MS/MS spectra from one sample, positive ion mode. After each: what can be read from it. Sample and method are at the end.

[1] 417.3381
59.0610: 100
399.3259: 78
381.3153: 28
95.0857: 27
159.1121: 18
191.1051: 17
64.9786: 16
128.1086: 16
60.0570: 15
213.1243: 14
Ion formula probably C27H45O3+. Much of the strong signal is not assigned to this ion. RT 3.3 min. Energy setting: 20.

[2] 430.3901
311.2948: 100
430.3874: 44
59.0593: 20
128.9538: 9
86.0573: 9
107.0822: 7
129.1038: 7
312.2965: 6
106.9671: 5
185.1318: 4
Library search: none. Ranked ion formulas (unconfirmed): C25H52NO4+ 0.44. RT 3.3 min. Energy setting: 20.

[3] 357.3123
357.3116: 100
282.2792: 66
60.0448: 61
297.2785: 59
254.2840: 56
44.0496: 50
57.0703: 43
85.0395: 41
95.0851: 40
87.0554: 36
Ion formula probably C20H41N2O3+. (p = 0.78). RT 3.4 min. Energy setting: 20.
Peak formulas, by exact mass: m/z 357.3116 C20H41N2O3+ (precursor); m/z 297.2785 C19H37O2+ loss of CH4N2O; m/z 282.2792 C18H36NO+ loss of C2H5NO2; m/z 254.2840 C17H36N+ loss of C3H5NO3; m/z 95.0851 C7H11+; m/z 87.0554 C3H7N2O+; m/z 85.0395 C3H5N2O+; m/z 60.0448 C2H6NO+; m/z 57.0703 C4H9+; m/z 44.0496 C2H6N+

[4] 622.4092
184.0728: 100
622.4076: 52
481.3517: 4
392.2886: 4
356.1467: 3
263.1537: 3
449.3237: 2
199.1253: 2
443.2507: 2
Probably PC 23:1;O, C31H60NO9P, as [M+H]+. (p = 0.71). RT 3.4 min. Energy setting: 20.
Peak formulas, by exact mass: m/z 622.4076 C31H61NO9P+ (precursor); m/z 481.3517 C28H49O6+ loss of C3H12NO3P; m/z 184.0728 C5H15NO4P+

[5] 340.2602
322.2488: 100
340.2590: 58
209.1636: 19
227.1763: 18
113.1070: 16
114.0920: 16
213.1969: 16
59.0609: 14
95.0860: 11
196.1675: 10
Ion C18H34N3O3+, likely [M+H]+ of C18H33N3O3; structure open. (p = 0.79). RT 3.4 min. Energy setting: 20.
Possible structures for C18H33N3O3 [M+H]+ (probability): O=C1CCCCCNC(=O)CCCCCNC(=O)CCCCCN1: 20%; O=C1CCCCCNC(=O)CCCCC(=O)NCCCCCCN1 (in silico): 15%; none of these: 65%
Peak formulas, by exact mass: m/z 340.2590 C18H34N3O3+ (precursor); m/z 322.2488 C18H32N3O2+ loss of H2O; m/z 213.1969 C12H25N2O+ loss of C6H9NO2; m/z 114.0920 C6H12NO+; m/z 113.1070 C6H13N2+; m/z 95.0860 C7H11+; m/z 59.0609 C2H7N2+

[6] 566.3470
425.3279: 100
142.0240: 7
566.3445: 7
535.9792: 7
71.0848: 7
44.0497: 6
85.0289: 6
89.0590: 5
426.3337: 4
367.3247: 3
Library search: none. No formula scored well. Fragments with one fitting formula: 85.0289 C4H5O2+, 44.0497 C2H6N+. RT 3.5 min. Energy setting: 20.

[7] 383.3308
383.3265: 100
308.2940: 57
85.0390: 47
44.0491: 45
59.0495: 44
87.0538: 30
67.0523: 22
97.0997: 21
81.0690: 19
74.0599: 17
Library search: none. No formula scored well. Fragments with one fitting formula: 85.0390 C3H5N2O+, 74.0599 C3H8NO+, 59.0495 C3H7O+, 44.0491 C2H6N+. RT 3.5 min. Energy setting: 20.

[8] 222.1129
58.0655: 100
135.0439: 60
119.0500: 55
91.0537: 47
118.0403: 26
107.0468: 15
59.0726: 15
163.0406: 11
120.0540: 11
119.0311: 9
The ion is C12H16NO3+. This scan alone may not settle the call. (p = 0.98). RT 3.7 min. Energy setting: 20.
Peak formulas, by exact mass: m/z 135.0439 C8H7O2+ loss of C4H9NO; m/z 119.0500 C8H7O+ loss of C4H9NO2; m/z 118.0403 C8H6O+•; m/z 91.0537 C7H7+ loss of C5H9NO3; m/z 58.0655 C3H8N+ loss of C9H8O3

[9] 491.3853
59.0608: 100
Ion formula probably C29H51N2O4+. Another ion of the same compound would help confirm this. (p = 0.78). RT 3.7 min. Energy setting: 20.
Peak formulas, by exact mass: m/z 59.0608 C2H7N2+

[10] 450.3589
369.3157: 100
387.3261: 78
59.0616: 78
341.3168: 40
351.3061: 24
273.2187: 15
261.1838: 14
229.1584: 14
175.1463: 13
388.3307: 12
Ion formula probably C27H48NO4+. (p = 0.83). RT 3.7 min. Energy setting: 20.
Peak formulas, by exact mass: m/z 387.3261 C26H43O2+ loss of CH5NO2; m/z 369.3157 C26H41O+ loss of CH7NO3; m/z 261.1838 C17H25O2+ loss of C10H23NO2; m/z 229.1584 C16H21O+

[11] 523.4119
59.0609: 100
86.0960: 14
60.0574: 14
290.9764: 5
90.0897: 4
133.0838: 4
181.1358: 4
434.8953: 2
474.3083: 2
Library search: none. Ranked ion formulas (unconfirmed): C30H55N2O5+ 0.41. Fragments with one fitting formula: 86.0960 C5H12N+, 59.0609 C2H7N2+. RT 3.7 min. Energy setting: 20.

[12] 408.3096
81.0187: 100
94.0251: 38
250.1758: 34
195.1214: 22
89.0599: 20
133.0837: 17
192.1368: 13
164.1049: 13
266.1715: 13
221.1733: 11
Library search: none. No formula scored well. Fragments with one fitting formula: 89.0599 C4H9O2+. Commonly read as 89.0599 (polyethylene glycol unit), though other structures fit. RT 3.7 min. Energy setting: 20.

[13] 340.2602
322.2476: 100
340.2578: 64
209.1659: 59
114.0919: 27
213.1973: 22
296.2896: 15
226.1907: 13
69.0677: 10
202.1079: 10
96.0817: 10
Ion formula probably C18H34N3O3+. The call may need more than this one scan. (p = 0.75). RT 3.8 min. Energy setting: 20.
Possible structures for C18H33N3O3 [M+H]+ (probability): O=C1CCCCCNC(=O)CCCCCNC(=O)CCCCCN1: 38%; none of these: 62%
Peak formulas, by exact mass: m/z 340.2578 C18H34N3O3+ (precursor); m/z 322.2476 C18H32N3O2+ loss of H2O; m/z 226.1907 C12H24N3O+ loss of C6H10O2; m/z 114.0919 C6H12NO+; m/z 96.0817 C6H10N+

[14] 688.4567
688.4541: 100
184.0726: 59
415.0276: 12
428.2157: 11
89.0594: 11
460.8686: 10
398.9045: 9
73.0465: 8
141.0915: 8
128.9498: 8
Probably PS 30:1, C36H68NO10P, as [M+H-H2O]+. (p = 0.71). RT 3.8 min. Energy setting: 20.
Peak formulas, by exact mass: m/z 688.4541 C36H67NO9P+ (precursor); m/z 184.0726 C5H15NO4P+; m/z 141.0915 C8H13O2+

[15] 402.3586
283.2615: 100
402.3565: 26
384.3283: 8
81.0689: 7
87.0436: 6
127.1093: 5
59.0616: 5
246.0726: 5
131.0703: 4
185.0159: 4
Ion formula probably C23H48NO4+. The call may need more than this one scan. RT 3.9 min. Energy setting: 20.

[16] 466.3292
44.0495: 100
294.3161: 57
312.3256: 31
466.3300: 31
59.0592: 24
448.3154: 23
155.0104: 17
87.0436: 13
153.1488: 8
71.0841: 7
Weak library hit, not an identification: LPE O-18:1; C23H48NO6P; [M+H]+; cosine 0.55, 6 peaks. Ranked ion formulas (unconfirmed): C25H44N3O5+ 0.88. The first would be C25H43N3O5 as [M+H]+. Assuming C25H44N3O5+: fragments: 448.3154 C25H42N3O4+, 294.3161 C20H40N+, 87.0436 C4H7O2+, 44.0495 C2H6N+. RT 3.9 min. Energy setting: 20.

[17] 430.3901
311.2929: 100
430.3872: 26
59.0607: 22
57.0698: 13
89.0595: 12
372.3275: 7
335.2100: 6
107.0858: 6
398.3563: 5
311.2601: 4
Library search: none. No formula scored well. Fragments with one fitting formula: 107.0858 C8H11+, 89.0595 C4H9O2+, 59.0607 C2H7N2+, 57.0698 C4H9+. RT 3.9 min. Energy setting: 20.

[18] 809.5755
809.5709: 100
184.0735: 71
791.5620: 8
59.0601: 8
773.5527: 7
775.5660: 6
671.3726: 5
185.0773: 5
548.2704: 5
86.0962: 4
Ion formula probably C42H83NO11P+. What was isolated is the M+1 isotope of that ion. (p = 0.75). RT 3.9 min. Energy setting: 20.

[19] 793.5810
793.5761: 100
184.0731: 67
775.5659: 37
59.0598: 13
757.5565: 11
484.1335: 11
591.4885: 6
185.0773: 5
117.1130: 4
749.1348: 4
The ion is C42H83NO10P+. What was isolated is the M+1 isotope of that ion. RT 4.0 min. Energy setting: 20.

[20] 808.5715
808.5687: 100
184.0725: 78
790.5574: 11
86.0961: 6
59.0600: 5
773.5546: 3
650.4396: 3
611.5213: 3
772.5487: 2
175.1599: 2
Ion C42H83NO11P+, likely [M+H]+ of C42H82NO11P; structure open. (p = 0.74). RT 4.0 min. Energy setting: 20.
Possible structures for C42H82NO11P [M+H]+ (probability): CCCCCCCCCCCCCCCC(=O)OCC(COP(=O)([O-])OCC[N+](C)(C)C)OC(=O)CCCCCCCC1OOC(CCCCCCCC)O1: 44%; none of these: 56%
Peak formulas, by exact mass: m/z 808.5687 C42H83NO11P+ (precursor); m/z 790.5574 C42H81NO10P+ loss of H2O; m/z 650.4396 C33H65NO9P+ loss of C9H18O2; m/z 184.0725 C5H15NO4P+; m/z 86.0961 C5H12N+

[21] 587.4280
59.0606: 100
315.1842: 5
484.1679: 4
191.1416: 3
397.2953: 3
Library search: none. Ranked ion formulas (unconfirmed): C31H59N2O8+ 0.49. Fragments with one fitting formula: 59.0606 C2H7N2+. RT 4.0 min. Energy setting: 20.

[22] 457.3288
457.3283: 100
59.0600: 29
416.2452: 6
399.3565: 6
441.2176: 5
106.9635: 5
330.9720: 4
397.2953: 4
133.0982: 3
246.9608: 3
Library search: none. No formula scored well. Fragments with one fitting formula: 59.0600 C2H7N2+. RT 4.0 min. Energy setting: 20.

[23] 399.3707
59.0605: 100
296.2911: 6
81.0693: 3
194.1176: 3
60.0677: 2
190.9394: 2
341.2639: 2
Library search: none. Ranked ion formulas (unconfirmed): C22H47N4O2+ 0.34. Fragments with one fitting formula: 59.0605 C2H7N2+. RT 4.1 min. Energy setting: 20.

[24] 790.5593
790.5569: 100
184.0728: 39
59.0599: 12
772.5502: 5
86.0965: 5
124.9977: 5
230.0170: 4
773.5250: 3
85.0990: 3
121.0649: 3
Ion formula probably C42H81NO10P+. Another ion of the same compound would help confirm this. (p = 0.51). RT 4.1 min. Energy setting: 20.
Peak formulas, by exact mass: m/z 790.5569 C42H81NO10P+ (precursor); m/z 772.5502 C42H79NO9P+ loss of H2O; m/z 184.0728 C5H15NO4P+; m/z 121.0649 C8H9O+; m/z 86.0965 C5H12N+

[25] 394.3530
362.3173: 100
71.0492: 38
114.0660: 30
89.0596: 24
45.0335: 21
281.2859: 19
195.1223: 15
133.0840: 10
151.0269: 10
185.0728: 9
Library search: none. No formula scored well. Fragments with one fitting formula: 114.0660 C4H8N3O+, 89.0596 C4H9O2+, 71.0492 C4H7O+, 45.0335 C2H5O+. Commonly read as 89.0596 (polyethylene glycol unit), though other structures fit. RT 4.1 min. Energy setting: 20.

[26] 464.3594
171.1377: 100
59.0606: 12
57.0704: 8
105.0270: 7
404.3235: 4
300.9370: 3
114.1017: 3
Ion formula probably C24H50NO7+. The call may need more than this one scan. (p = 0.81). RT 4.3 min. Energy setting: 20.
Possible structures for C24H46O7 [M+NH4]+ (probability): Tetraethylene glycol di(2-ethylhexanoate), CCCCC(CC)C(=O)OCCOCCOCCOCCOC(=O)C(CC)CCCC: 48%; 2-[2-[2-(2-octanoyloxyethoxy)ethoxy]ethoxy]ethyl octanoate, CCCCCCCC(=O)OCCOCCOCCOCCOC(=O)CCCCCCC: 3%; none of these: 49%
Peak formulas, by exact mass: m/z 171.1377 C10H19O2+; m/z 57.0704 C4H9+

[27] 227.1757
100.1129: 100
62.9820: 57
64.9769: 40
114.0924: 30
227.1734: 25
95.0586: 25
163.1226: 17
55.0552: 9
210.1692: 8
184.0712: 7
Ion formula probably C12H23N2O2+. The call may need more than this one scan. RT 4.3 min. Energy setting: 20.

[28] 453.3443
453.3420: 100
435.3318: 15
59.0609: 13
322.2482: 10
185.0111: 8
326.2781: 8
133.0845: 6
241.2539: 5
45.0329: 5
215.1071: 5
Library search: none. Ranked ion formulas (unconfirmed): C24H45N4O4+ 0.40. Mass differences fit H2O to 435.3318. Fragments with one fitting formula: 59.0609 C2H7N2+, 45.0329 C2H5O+. RT 4.3 min. Energy setting: 20.

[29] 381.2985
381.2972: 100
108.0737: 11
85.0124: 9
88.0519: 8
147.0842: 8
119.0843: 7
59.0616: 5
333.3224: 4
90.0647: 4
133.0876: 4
The ion is C21H42NaO4+. Another ion of the same compound would help confirm this. RT 4.3 min. Energy setting: 20.

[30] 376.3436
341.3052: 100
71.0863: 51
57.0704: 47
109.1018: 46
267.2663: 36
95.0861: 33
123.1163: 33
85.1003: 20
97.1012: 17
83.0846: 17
Tentatively the lipid MG 18:0 (C21H42O4, [M+NH4]+). (p = 0.50). RT 4.4 min. Energy setting: 20.
Peak formulas, by exact mass: m/z 341.3052 C21H41O3+ loss of H2O + NH3; m/z 123.1163 C9H15+; m/z 109.1018 C8H13+; m/z 97.1012 C7H13+; m/z 95.0861 C7H11+; m/z 85.1003 C6H13+; m/z 83.0846 C6H11+; m/z 71.0863 C5H11+; m/z 57.0704 C4H9+

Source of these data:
Source given for the study: Mesocricetus auratus
Acquired on: Agilent 6545 QTOF
Study design: Untargeted lipidomics of Syrian hamster brain across hibernation stages: torpor, arousal and euthermic control. The study uses iterative MS/MS to annotate brain lipids and re-identify a methylated lysophosphatidic acid that increases in torpor.
Sample metadata: material: Brain; chromatography: Reversed phase; Agilent InfinityLab Poroshell 120 EC-C18 (100 x 3mm,2.7um)
Dataset: Advanced Lipidomics Using UHPLC-ESI-QTOF-MS/MS Reveals Novel Lipids in Hibernating Syrian Hamsters
Accession: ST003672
